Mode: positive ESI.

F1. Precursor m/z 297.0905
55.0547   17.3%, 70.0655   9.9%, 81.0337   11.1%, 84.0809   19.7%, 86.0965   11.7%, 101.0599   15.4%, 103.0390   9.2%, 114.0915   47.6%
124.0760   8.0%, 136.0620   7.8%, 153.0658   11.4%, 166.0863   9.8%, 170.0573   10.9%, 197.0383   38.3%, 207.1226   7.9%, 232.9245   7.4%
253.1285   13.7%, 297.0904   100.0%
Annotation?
Tentative composition C13H17N2O4S+. Estimated probability 0.59. tR 62 s.
Assigned peaks: m/z 55.0547 C4H7+ | m/z 70.0655 C4H8N+ | m/z 81.0337 C5H5O+ | m/z 84.0809 C5H10N+ | m/z 86.0965 C5H12N+ | m/z 101.0599 C5H9O2+ loss of C8H8N2O2S | m/z 103.0390 C4H7O3+ loss of C9H10N2OS | m/z 114.0915 C6H12NO+ loss of C7H5NO3S | m/z 124.0760 C7H10NO+ loss of C6H7NO3S | m/z 153.0658 C7H9N2O2+ loss of C6H8O2S | m/z 166.0863 C9H12NO2+ loss of C4H5NO2S | m/z 170.0573 C8H10O4+• | m/z 197.0383 C8H9N2O2S+ loss of C5H8O2 | m/z 297.0904 C13H17N2O4S+ precursor

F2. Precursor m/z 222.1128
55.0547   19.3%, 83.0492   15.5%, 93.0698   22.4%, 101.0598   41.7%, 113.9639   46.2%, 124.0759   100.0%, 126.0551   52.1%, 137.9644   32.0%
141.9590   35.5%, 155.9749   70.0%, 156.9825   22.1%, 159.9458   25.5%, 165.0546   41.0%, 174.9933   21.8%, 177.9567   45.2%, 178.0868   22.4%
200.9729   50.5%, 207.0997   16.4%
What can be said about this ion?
Likely formula C12H15NO3 ([M+H]+, ion C12H16NO3+). Much of the strong signal is not assigned to this ion. tR 90 s.

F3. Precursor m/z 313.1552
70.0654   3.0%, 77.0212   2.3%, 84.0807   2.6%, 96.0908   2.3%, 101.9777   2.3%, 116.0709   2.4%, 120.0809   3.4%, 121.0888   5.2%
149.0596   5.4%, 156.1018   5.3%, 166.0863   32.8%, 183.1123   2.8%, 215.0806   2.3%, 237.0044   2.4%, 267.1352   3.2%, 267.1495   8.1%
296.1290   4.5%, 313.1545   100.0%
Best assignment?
[M+H]+ of C18H20N2O3; probably Phe-Phe, NC(Cc1ccccc1)C(=O)NC(Cc1ccccc1)C(=O)O or a near isomer. Class: Carboxylic acids and derivatives. Estimated probability 0.87. tR 109 s.
Possible structures for C18H20N2O3 [M+H]+ (probability): Phe-Phe, NC(Cc1ccccc1)C(=O)NC(Cc1ccccc1)C(=O)O (87%) | not listed (13%)
Assigned peaks: m/z 70.0654 C4H8N+ | m/z 84.0807 C5H10N+ | m/z 116.0709 C5H10NO2+ loss of C13H11NO | m/z 120.0809 C8H10N+ loss of C10H11NO3 | m/z 121.0888 C8H11N+• | m/z 149.0596 C9H9O2+ loss of C9H12N2O | m/z 156.1018 C8H14NO2+ loss of C10H7NO | m/z 166.0863 C9H12NO2+ loss of C9H9NO | m/z 183.1123 C9H15N2O2+ loss of C9H6O | m/z 215.0806 C12H11N2O2+ loss of C6H10O | m/z 267.1495 C17H19N2O+ loss of CH2O2 | m/z 296.1290 C18H18NO3+ loss of NH3 | m/z 313.1545 C18H21N2O3+ precursor

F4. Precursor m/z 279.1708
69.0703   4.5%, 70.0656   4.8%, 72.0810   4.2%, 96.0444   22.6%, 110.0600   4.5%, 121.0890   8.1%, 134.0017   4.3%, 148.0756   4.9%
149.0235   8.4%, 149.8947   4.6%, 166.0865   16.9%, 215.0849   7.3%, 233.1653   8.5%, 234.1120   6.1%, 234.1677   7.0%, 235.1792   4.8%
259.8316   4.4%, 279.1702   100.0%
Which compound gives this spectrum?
Likely formula C15H22N2O3 ([M+H]+, ion C15H23N2O3+). Estimated probability 0.70. tR 89 s.
Assigned peaks: m/z 69.0703 C5H9+ | m/z 70.0656 C4H8N+ | m/z 72.0810 C4H10N+ | m/z 96.0444 C5H6NO+ loss of C10H17NO2 | m/z 110.0600 C6H8NO+ loss of C9H15NO2 | m/z 121.0890 C8H11N+• | m/z 148.0756 C9H10NO+ loss of C6H13NO2 | m/z 149.0235 C8H5O3+ loss of C7H18N2 | m/z 166.0865 C9H12NO2+ loss of C6H11NO | m/z 233.1653 C14H21N2O+ loss of CH2O2 | m/z 234.1120 C13H16NO3+ loss of C2H7N | m/z 279.1702 C15H23N2O3+ precursor

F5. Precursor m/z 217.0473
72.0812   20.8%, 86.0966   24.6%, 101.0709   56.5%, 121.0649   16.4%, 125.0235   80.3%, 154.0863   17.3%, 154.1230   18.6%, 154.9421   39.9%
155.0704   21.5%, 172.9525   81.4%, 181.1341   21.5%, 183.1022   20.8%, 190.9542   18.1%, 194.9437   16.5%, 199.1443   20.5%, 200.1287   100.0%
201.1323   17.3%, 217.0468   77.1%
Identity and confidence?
Fragments with one fitting formula: 125.0235 C6H5O3+, 121.0649 C8H9O+, 101.0709 C4H9N2O+, 72.0812 C4H10N+. tR 64 s.

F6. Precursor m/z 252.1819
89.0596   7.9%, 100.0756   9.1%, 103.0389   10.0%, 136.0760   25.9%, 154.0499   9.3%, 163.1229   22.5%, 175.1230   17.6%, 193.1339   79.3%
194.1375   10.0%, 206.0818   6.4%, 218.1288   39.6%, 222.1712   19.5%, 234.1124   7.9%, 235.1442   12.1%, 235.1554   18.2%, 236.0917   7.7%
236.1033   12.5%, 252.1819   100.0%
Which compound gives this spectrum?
Tentative composition C12H22N5O+. Estimated probability 0.61. tR 66 s.
Possible structures for C12H21N5O [M+H]+ (probability): Arglecin, CC(C)Cc1ncc(CCCNC(=N)N)[nH]c1=O (53%) | not listed (47%)
Assigned peaks: m/z 100.0756 C5H10NO+ loss of C7H12N4 | m/z 136.0760 C8H10NO+ loss of C4H12N4 | m/z 163.1229 C10H15N2+ loss of C2H7N3O | m/z 175.1230 C11H15N2+ loss of CH7N3O | m/z 193.1339 C11H17N2O+ loss of CH5N3 | m/z 222.1712 C11H20N5+ loss of CH2O | m/z 235.1554 C12H19N4O+ loss of NH3 | m/z 252.1819 C12H22N5O+ precursor

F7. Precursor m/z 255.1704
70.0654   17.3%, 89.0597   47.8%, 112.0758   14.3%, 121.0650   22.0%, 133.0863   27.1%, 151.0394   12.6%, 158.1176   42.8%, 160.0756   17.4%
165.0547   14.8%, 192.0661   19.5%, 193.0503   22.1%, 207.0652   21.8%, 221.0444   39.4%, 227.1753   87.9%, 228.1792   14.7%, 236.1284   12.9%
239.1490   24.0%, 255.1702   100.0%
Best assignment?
Tentative composition C13H23N2O3+. A better scan would help confirm this. Estimated probability 0.84. tR 66 s.
Assigned peaks: m/z 70.0654 C4H8N+ loss of C9H15NO3 | m/z 112.0758 C6H10NO+ loss of C7H13NO2 | m/z 121.0650 C8H9O+ loss of C5H14N2O2 | m/z 158.1176 C8H16NO2+ loss of C5H7NO | m/z 160.0756 C10H10NO+ loss of C3H13NO2 | m/z 227.1753 C12H23N2O2+ loss of CO | m/z 255.1702 C13H23N2O3+ precursor

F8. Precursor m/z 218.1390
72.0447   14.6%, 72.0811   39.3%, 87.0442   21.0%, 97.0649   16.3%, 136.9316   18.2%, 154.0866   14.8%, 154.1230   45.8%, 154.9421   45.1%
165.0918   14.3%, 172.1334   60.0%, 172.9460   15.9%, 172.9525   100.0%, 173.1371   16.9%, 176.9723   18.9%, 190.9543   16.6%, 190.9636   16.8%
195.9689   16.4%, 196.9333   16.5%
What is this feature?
Tentative composition C10H20NO4+. tR 81 s.

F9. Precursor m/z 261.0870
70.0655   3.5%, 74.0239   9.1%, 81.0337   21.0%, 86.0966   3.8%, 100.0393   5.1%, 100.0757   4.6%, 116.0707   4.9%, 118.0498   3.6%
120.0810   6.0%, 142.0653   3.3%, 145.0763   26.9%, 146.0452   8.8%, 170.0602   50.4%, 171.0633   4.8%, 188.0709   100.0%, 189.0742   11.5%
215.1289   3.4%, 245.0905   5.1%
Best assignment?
Tentatively O=C(O)C1Cc2c([nH]c3ccccc23)C(C(=O)O)N1 (C13H12N2O4, [M+H]+). Estimated probability 0.69. tR 125 s.
Possible structures for C13H12N2O4 [M+H]+ (probability): O=C(O)C1Cc2c([nH]c3ccccc23)C(C(=O)O)N1 (69%) | not listed (31%)
Assigned peaks: m/z 74.0239 C2H4NO2+ loss of C11H9NO2 | m/z 81.0337 C5H5O+ loss of C8H8N2O3 | m/z 100.0393 C4H6NO2+ loss of C9H7NO2 | m/z 120.0810 C8H10N+ loss of C5H3NO4 | m/z 145.0763 C9H9N2+ loss of C4H4O4 | m/z 146.0452 C5H8NO4+ loss of C8H5N | m/z 170.0602 C11H8NO+ loss of C2H5NO3 | m/z 188.0709 C11H10NO2+ loss of C2H3NO2

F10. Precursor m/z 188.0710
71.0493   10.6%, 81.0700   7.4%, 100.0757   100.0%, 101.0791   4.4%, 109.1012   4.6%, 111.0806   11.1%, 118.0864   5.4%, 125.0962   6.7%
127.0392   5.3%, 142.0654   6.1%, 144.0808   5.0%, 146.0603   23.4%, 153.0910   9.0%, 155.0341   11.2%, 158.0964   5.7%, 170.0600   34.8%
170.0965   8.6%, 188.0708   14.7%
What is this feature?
Ion formula C11H10NO2+; adduct and structure open. Possibly formed in the source. tR 126 s.

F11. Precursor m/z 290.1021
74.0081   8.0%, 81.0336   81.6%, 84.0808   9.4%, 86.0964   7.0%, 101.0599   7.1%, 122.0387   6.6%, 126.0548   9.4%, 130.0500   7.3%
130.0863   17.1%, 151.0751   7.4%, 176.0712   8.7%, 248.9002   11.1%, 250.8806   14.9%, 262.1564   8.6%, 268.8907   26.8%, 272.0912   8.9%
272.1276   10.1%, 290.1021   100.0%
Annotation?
Likely formula C15H15NO5 ([M+H]+, ion C15H16NO5+). Estimated probability 0.80. tR 75 s.
Assigned peaks: m/z 81.0336 C5H5O+ | m/z 84.0808 C5H10N+ | m/z 101.0599 C5H9O2+ loss of C10H7NO3 | m/z 126.0548 C6H8NO2+ loss of C9H8O3 | m/z 130.0500 C5H8NO3+ loss of C10H8O2 | m/z 151.0751 C9H11O2+ loss of C6H5NO3 | m/z 176.0712 C10H10NO2+ loss of C5H6O3 | m/z 272.0912 C15H14NO4+ loss of H2O | m/z 290.1021 C15H16NO5+ precursor

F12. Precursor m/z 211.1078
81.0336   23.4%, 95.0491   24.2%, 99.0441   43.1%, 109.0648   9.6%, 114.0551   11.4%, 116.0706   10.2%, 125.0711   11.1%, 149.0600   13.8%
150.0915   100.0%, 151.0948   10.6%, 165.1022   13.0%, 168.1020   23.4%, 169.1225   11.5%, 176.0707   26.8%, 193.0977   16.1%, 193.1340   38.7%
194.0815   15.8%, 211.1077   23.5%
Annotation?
Likely formula C10H14N2O3 ([M+H]+, ion C10H15N2O3+). Estimated probability 0.89. tR 125 s.
Assigned peaks: m/z 81.0336 C5H5O+ loss of C5H10N2O2 | m/z 95.0491 C6H7O+ loss of C4H8N2O2 | m/z 99.0441 C5H7O2+ loss of C5H8N2O | m/z 109.0648 C7H9O+ loss of C3H6N2O2 | m/z 114.0551 C5H8NO2+ loss of C5H7NO | m/z 116.0706 C5H10NO2+ loss of C5H5NO | m/z 125.0711 C6H9N2O+ loss of C4H6O2 | m/z 149.0600 C9H9O2+ loss of CH6N2O | m/z 150.0915 C9H12NO+ loss of CH3NO2 | m/z 165.1022 C9H13N2O+ loss of CH2O2 | m/z 168.1020 C9H14NO2+ loss of HNCO | m/z 176.0707 C10H10NO2+ loss of H2O + NH3 | m/z 193.0977 C10H13N2O2+ loss of H2O | m/z 194.0815 C10H12NO3+ loss of NH3 | m/z 211.1077 C10H15N2O3+ precursor

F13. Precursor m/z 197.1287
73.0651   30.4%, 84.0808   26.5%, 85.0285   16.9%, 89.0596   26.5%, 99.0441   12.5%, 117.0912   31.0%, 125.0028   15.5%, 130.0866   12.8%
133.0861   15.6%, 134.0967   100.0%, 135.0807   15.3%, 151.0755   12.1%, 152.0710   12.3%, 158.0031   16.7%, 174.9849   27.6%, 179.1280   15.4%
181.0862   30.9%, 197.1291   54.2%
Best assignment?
Tentative composition C10H17N2O2+. Estimated probability 0.83. tR 97 s.
Assigned peaks: m/z 73.0651 C4H9O+ loss of C6H8N2O | m/z 84.0808 C5H10N+ loss of C5H7NO2 | m/z 85.0285 C4H5O2+ loss of C6H12N2 | m/z 99.0441 C5H7O2+ loss of C5H10N2 | m/z 117.0912 C6H13O2+ loss of C4H4N2 | m/z 130.0866 C6H12NO2+ loss of C4H5N | m/z 134.0967 C9H12N+ loss of CH5NO2 | m/z 135.0807 C9H11O+ loss of CH6N2O | m/z 151.0755 C9H11O2+ loss of CH6N2 | m/z 152.0710 C8H10NO2+ loss of C2H7N | m/z 197.1291 C10H17N2O2+ precursor

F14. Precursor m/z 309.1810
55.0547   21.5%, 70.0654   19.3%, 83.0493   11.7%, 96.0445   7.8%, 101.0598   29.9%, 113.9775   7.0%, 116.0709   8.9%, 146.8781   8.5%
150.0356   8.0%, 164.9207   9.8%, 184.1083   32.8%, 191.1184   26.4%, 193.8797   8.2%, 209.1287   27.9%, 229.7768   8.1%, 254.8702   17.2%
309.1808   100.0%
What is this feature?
Tentative composition C16H25N2O4+. A better scan would help confirm this. Estimated probability 0.73. tR 97 s.
Assigned peaks: m/z 55.0547 C4H7+ | m/z 70.0654 C4H8N+ | m/z 83.0493 C5H7O+ | m/z 96.0445 C5H6NO+ | m/z 101.0598 C5H9O2+ | m/z 116.0709 C5H10NO2+ loss of C11H15NO2 | m/z 191.1184 C11H15N2O+ loss of C5H10O3 | m/z 209.1287 C11H17N2O2+ loss of C5H8O2 | m/z 309.1808 C16H25N2O4+ precursor

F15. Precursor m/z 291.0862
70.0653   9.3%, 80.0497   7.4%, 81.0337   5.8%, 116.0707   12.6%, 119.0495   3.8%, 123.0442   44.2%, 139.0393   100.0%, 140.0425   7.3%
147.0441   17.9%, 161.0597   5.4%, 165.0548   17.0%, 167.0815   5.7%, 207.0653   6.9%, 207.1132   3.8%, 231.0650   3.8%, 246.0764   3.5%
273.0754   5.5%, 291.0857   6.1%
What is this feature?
[M+H]+ of C15H14O6, probably epicatechin, Oc1cc(O)c2c(c1)OC(c1ccc(O)c(O)c1)C(O)C2. Class: Flavonoids. Estimated probability 0.80. tR 118 s.
Possible structures for C15H14O6 [M+H]+ (probability): epicatechin, Oc1cc(O)c2c(c1)OC(c1ccc(O)c(O)c1)C(O)C2 (80%) | not listed (20%)
Assigned peaks: m/z 81.0337 C5H5O+ | m/z 123.0442 C7H7O2+ loss of C8H8O4 | m/z 139.0393 C7H7O3+ loss of C8H8O3 | m/z 147.0441 C9H7O2+ loss of C6H8O4 | m/z 161.0597 C10H9O2+ loss of C5H6O4 | m/z 165.0548 C9H9O3+ loss of C6H6O3 | m/z 207.0653 C11H11O4+ loss of C4H4O2 | m/z 273.0754 C15H13O5+ loss of H2O | m/z 291.0857 C15H15O6+ precursor

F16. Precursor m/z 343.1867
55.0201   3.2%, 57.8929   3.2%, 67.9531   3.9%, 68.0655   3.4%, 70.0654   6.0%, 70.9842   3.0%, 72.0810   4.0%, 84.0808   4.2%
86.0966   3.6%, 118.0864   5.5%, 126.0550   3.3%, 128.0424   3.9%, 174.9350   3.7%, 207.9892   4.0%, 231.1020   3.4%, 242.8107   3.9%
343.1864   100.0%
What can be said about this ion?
Tentative composition C16H27N2O6+. Another ion of the same compound would help confirm this. tR 67 s.

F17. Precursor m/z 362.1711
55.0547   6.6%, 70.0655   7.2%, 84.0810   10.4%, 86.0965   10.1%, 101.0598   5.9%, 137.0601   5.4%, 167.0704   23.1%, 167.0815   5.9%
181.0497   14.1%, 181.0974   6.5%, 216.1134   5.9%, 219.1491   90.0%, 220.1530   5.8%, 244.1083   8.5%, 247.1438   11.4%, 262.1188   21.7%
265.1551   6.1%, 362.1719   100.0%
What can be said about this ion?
Candidate ion formulas, none certain: C18H24N3O5+ (score 0.65, explains 90%). If right, neutral C18H23N3O5, [M+H]+. Assuming C18H24N3O5+: peaks explained: 265.1551 C14H21N2O3+, 262.1188 C13H16N3O3+, 247.1438 C14H19N2O2+, 244.1083 C13H14N3O2+, 219.1491 C13H19N2O+, 216.1134 C12H14N3O+, 181.0974 C9H13N2O2+, 181.0497 C9H9O4+, 167.0815 C8H11N2O2+, 167.0704 C9H11O3+, 137.0601 C8H9O2+, 101.0598 C5H9O2+, 86.0965 C5H12N+, 84.0810 C5H10N+, 70.0655 C4H8N+, 55.0547 C4H7+. tR 117 s.

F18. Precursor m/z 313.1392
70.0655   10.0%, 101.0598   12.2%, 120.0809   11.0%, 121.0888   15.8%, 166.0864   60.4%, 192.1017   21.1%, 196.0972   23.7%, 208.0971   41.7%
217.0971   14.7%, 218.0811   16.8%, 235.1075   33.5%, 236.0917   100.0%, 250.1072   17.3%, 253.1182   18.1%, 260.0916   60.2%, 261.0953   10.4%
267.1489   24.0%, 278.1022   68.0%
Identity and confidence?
Likely formula C14H20N2O6 ([M+H]+, ion C14H21N2O6+). A better scan would help confirm this. Estimated probability 0.78. tR 112 s.
Assigned peaks: m/z 70.0655 C4H8N+ | m/z 101.0598 C5H9O2+ | m/z 120.0809 C8H10N+ loss of C6H11NO6 | m/z 121.0888 C8H11N+• | m/z 166.0864 C9H12NO2+ loss of C5H9NO4 | m/z 192.1017 C11H14NO2+ loss of C3H7NO4 | m/z 196.0972 C10H14NO3+ loss of C4H7NO3 | m/z 208.0971 C11H14NO3+ loss of C3H7NO3 | m/z 217.0971 C12H13N2O2+ loss of C2H8O4 | m/z 218.0811 C12H12NO3+ loss of C2H9NO3 | m/z 235.1075 C12H15N2O3+ loss of C2H6O3 | m/z 236.0917 C12H14NO4+ loss of C2H7NO2 | m/z 250.1072 C13H16NO4+ loss of CH5NO2 | m/z 253.1182 C12H17N2O4+ loss of C2H4O2 | m/z 260.0916 C14H14NO4+ loss of 2 H2O + NH3 | m/z 278.1022 C14H16NO5+ loss of H2O + NH3

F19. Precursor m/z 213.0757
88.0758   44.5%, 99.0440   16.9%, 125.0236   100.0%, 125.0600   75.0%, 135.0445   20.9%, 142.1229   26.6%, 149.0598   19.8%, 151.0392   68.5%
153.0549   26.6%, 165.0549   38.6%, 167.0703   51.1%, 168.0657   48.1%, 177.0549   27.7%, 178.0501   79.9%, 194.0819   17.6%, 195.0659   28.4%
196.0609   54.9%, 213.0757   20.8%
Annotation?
Likely formula C10H12O5 ([M+H]+, ion C10H13O5+). Estimated probability 0.83. tR 62 s.
Assigned peaks: m/z 99.0440 C5H7O2+ loss of C5H6O3 | m/z 125.0236 C6H5O3+ loss of C4H8O2 | m/z 125.0600 C7H9O2+ loss of C3H4O3 | m/z 135.0445 C8H7O2+ loss of C2H6O3 | m/z 149.0598 C9H9O2+ loss of CH2O2 + H2O | m/z 151.0392 C8H7O3+ loss of C2H6O2 | m/z 153.0549 C8H9O3+ loss of C2H4O2 | m/z 165.0549 C9H9O3+ loss of CH4O2 | m/z 167.0703 C9H11O3+ loss of CH2O2 | m/z 177.0549 C10H9O3+ loss of 2 H2O | m/z 195.0659 C10H11O4+ loss of H2O | m/z 213.0757 C10H13O5+ precursor

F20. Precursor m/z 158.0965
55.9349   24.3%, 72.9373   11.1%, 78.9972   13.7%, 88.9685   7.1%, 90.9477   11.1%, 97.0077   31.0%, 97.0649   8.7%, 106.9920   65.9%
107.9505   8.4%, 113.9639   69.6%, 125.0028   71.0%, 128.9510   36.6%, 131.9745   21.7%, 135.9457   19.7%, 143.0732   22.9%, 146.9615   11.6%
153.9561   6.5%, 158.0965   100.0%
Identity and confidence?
Tentative composition C11H12N+. The call may need more than this one scan. Much of the strong signal is not assigned to this ion. tR 124 s.

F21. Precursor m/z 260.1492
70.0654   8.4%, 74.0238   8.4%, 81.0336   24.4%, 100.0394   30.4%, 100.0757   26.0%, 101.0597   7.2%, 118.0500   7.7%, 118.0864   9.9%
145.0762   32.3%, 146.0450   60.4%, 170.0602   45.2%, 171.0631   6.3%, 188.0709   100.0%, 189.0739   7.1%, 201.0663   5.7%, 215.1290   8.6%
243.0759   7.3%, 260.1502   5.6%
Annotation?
Likely formula C12H21NO5 ([M+H]+, ion C12H22NO5+). tR 123 s.

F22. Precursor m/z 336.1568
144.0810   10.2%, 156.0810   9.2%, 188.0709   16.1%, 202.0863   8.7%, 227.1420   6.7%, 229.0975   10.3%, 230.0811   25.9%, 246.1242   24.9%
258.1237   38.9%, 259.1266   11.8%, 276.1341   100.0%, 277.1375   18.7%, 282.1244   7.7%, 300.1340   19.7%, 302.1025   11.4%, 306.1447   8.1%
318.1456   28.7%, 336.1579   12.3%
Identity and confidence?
Likely formula C16H21N3O5 ([M+H]+, ion C16H22N3O5+). Estimated probability 0.90. tR 72 s.
Assigned peaks: m/z 144.0810 C10H10N+ loss of C6H12N2O5 | m/z 156.0810 C11H10N+ loss of C5H12N2O5 | m/z 188.0709 C11H10NO2+ loss of C5H12N2O3 | m/z 202.0863 C12H12NO2+ loss of C4H10N2O3 | m/z 229.0975 C13H13N2O2+ loss of C3H9NO3 | m/z 230.0811 C13H12NO3+ loss of C3H10N2O2 | m/z 246.1242 C13H16N3O2+ loss of C3H6O3 | m/z 258.1237 C14H16N3O2+ loss of C2H6O3 | m/z 276.1341 C14H18N3O3+ loss of C2H4O2 | m/z 282.1244 C16H16N3O2+ loss of 3 H2O | m/z 300.1340 C16H18N3O3+ loss of 2 H2O | m/z 306.1447 C15H20N3O4+ loss of CH2O | m/z 318.1456 C16H20N3O4+ loss of H2O | m/z 336.1579 C16H22N3O5+ precursor

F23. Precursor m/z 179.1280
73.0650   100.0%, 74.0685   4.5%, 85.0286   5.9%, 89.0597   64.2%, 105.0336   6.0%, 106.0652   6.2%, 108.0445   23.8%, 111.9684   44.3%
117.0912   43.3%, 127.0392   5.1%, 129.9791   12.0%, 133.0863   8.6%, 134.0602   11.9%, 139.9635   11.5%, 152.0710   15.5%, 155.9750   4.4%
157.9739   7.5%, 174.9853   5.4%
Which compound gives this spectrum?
[M+H]+ of C8H18O4; a weak lead is 2-[2-(2-Ethoxyethoxy)ethoxy]ethanol, CCOCCOCCOCCO or something close to it. Class: Organooxygen compounds. Estimated probability 0.62. tR 94 s.
Possible structures for C8H18O4 [M+H]+ (probability): 2-[2-(2-Ethoxyethoxy)ethoxy]ethanol, CCOCCOCCOCCO (43%) | not listed (57%)
Assigned peaks: m/z 73.0650 C4H9O+ loss of C4H10O3 | m/z 85.0286 C4H5O2+ loss of C4H14O2 | m/z 89.0597 C4H9O2+ loss of C4H10O2 | m/z 117.0912 C6H13O2+ loss of C2H6O2 | m/z 133.0863 C6H13O3+ loss of C2H6O

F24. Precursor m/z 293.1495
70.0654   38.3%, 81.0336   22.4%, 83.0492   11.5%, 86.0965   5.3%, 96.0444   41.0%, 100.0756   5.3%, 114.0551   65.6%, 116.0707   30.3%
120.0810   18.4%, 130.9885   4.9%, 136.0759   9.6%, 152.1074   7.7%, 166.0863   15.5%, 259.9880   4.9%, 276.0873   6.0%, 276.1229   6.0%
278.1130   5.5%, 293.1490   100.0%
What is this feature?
Likely formula C15H20N2O4 ([M+H]+, ion C15H21N2O4+). Class: Carboxylic acids and derivatives. A better scan would help confirm this. Estimated probability 0.77. tR 101 s.
Assigned peaks: m/z 70.0654 C4H8N+ | m/z 81.0336 C5H5O+ | m/z 83.0492 C5H7O+ | m/z 86.0965 C5H12N+ | m/z 96.0444 C5H6NO+ loss of C10H15NO3 | m/z 100.0756 C5H10NO+ loss of C10H11NO3 | m/z 114.0551 C5H8NO2+ loss of C10H13NO2 | m/z 116.0707 C5H10NO2+ loss of C10H11NO2 | m/z 120.0810 C8H10N+ loss of C7H11NO4 | m/z 136.0759 C8H10NO+ loss of C7H11NO3 | m/z 152.1074 C9H14NO+ loss of C6H7NO3 | m/z 166.0863 C9H12NO2+ loss of C6H9NO2 | m/z 276.1229 C15H18NO4+ loss of NH3 | m/z 293.1490 C15H21N2O4+ precursor

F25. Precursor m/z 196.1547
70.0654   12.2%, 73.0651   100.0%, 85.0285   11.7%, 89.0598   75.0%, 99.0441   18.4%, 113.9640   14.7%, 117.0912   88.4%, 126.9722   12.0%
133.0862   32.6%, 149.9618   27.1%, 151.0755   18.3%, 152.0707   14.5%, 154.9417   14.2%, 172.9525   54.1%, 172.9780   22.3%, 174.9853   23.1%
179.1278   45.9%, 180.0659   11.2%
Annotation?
[M+NH4]+ of C8H18O4, probably 2-[2-(2-Ethoxyethoxy)ethoxy]ethanol, CCOCCOCCOCCO. Class: Organooxygen compounds. Estimated probability 0.73. tR 95 s.
Possible structures for C8H18O4 [M+NH4]+ (probability): 2-[2-(2-Ethoxyethoxy)ethoxy]ethanol, CCOCCOCCOCCO (73%) | not listed (27%)
Assigned peaks: m/z 73.0651 C4H9O+ (piece *CCOCC) | m/z 85.0285 C4H5O2+ loss of C4H17NO2 | m/z 89.0598 C4H9O2+ loss of C4H13NO2 | m/z 99.0441 C5H7O2+ loss of C3H15NO2 | m/z 117.0912 C6H13O2+ (piece *CCOCCOCC) | m/z 133.0862 C6H13O3+ loss of C2H9NO | m/z 179.1278 C8H19O4+ loss of NH3

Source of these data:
Organism or sample type: Homo sapiens
Acquired on: Q Exactive
Preparation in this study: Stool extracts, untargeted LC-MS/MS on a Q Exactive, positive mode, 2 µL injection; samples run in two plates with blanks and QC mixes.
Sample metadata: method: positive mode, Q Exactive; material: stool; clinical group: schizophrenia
Project: Schizophrenia and aging study
